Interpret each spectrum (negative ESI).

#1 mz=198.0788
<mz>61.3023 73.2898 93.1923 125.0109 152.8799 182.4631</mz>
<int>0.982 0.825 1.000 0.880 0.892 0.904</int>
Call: Ion formula C10H8N5-; adduct and structure open. A better scan would help confirm this. Much of the strong signal is not assigned to this ion. Retention time: 0.1 min. Collision energy 77.

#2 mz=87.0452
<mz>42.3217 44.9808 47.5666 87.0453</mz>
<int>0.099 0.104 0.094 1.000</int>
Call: Tentative composition C4H7O2-. A better scan would help confirm this. Retention time: 0.1 min. Collision energy 77.

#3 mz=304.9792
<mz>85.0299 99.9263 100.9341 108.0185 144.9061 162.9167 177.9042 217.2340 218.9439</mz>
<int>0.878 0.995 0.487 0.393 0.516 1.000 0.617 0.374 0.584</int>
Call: Likely inorganic or metal-containing ion. Retention time: 0.1 min. Collision energy 77.

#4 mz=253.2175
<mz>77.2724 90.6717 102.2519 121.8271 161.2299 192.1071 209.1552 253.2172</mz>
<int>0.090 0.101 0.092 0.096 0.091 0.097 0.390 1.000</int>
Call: Ion formula C16H29O2-; adduct and structure open. A better scan would help confirm this. Retention time: 0.1 min. Collision energy 77.

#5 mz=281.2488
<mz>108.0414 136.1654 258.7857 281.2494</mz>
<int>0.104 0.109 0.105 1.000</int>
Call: Ion formula C18H33O2-; adduct and structure open. Retention time: 0.1 min. Collision energy 77.

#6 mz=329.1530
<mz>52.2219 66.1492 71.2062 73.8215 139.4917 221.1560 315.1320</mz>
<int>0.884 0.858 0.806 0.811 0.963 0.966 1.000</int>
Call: Ion formula C17H26ClO4-; adduct and structure open. Another ion of the same compound would help confirm this. Much of the strong signal is not assigned to this ion. Retention time: 0.1 min. Collision energy 77.

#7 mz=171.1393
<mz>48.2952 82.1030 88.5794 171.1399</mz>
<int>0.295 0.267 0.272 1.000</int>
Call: Tentative composition C10H19O2-. A better scan would help confirm this. The spectrum may be mixed. Retention time: 0.1 min. Collision energy 77.

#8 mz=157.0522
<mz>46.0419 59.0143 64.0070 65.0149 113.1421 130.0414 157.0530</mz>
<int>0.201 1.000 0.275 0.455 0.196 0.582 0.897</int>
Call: Tentative composition C8H5N4-. The spectrum may be mixed. Retention time: 0.1 min. Collision energy 77.

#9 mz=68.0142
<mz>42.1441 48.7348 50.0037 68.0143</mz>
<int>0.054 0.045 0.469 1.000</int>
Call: C3H2NO-; most likely C3H3NO as [M-H]-. No structure assigned. A better scan would help confirm this. Retention time: 0.1 min. Collision energy 77.
Peak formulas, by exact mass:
- 68.0143: C3H2NO- (precursor)
- 50.0037: C3N- (loss of H2O)

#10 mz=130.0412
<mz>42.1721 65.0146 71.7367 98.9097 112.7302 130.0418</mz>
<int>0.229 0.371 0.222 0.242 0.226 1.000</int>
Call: Ion formula C7H4N3-; adduct and structure open. A better scan would help confirm this. Retention time: 0.1 min. Collision energy 77.

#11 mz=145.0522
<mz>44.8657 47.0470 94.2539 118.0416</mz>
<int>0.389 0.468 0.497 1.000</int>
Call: Ion formula C7H5N4-; adduct and structure open. A better scan would help confirm this. Much of the strong signal is not assigned to this ion. Retention time: 0.2 min. Collision energy 77.

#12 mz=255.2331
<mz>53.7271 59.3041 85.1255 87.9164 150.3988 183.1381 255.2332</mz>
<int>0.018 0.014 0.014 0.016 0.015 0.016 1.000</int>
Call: Ion formula C16H31O2-; adduct and structure open. A better scan would help confirm this. Retention time: 0.2 min. Collision energy 77.

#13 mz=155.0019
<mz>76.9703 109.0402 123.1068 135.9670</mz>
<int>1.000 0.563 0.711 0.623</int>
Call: Tentative composition C3H7O5S-. Retention time: 0.2 min. Collision energy 77.

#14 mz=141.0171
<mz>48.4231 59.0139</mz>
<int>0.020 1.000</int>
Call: Tentative composition C4H6NaO4-. Another ion of the same compound would help confirm this. Retention time: 0.2 min. Collision energy 77.
Peak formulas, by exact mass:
- 59.0139: C2H3O2- (loss of C2H3NaO2)

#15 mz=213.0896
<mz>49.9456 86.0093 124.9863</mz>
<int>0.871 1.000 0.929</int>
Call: Ion formula C10H9N6-; adduct and structure open. A better scan would help confirm this. Much of the strong signal is not assigned to this ion. The spectrum may be mixed. Retention time: 0.2 min. Collision energy 77.

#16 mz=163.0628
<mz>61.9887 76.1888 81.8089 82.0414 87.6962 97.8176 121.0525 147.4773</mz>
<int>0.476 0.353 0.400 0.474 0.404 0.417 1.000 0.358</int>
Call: Tentative composition C7H7N4O-. Much of the strong signal is not assigned to this ion. Retention time: 0.2 min. Collision energy 77.

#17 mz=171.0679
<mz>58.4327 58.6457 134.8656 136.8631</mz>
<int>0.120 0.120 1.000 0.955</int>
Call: Ion formula C9H7N4-; adduct and structure open. A better scan would help confirm this. Much of the strong signal is not assigned to this ion. The spectrum may be mixed. Retention time: 0.2 min. Collision energy 77.

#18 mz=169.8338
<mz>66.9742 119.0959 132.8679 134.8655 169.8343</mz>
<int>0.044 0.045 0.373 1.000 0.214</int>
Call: Likely inorganic or metal-containing ion. A better scan would help confirm this. Retention time: 0.2 min. Collision energy 77.

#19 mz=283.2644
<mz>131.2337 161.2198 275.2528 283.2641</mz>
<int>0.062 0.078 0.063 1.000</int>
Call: Tentative composition C18H35O2-. A better scan would help confirm this. Retention time: 0.2 min. Collision energy 77.

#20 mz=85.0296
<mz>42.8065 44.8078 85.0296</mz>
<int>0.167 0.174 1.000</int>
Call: Ion formula C4H5O2-; adduct and structure open. A better scan would help confirm this. Retention time: 0.2 min. Collision energy 77.

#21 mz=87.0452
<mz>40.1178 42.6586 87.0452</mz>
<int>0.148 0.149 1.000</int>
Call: Tentative composition C4H7O2-. A better scan would help confirm this. Retention time: 0.2 min. Collision energy 77.

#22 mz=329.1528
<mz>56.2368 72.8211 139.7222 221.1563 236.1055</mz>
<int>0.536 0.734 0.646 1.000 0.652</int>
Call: Ion formula C17H26ClO4-; adduct and structure open. Another ion of the same compound would help confirm this. Much of the strong signal is not assigned to this ion. Retention time: 0.2 min. Collision energy 77.

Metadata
Organism: Escherichia coli
Mass spectrometer: Thermo Orbitrap Exploris 240
Time: 0 h
Material: bacterial cell pellet
Strain: clinical isolate
Treatment: untreated growth control
Title: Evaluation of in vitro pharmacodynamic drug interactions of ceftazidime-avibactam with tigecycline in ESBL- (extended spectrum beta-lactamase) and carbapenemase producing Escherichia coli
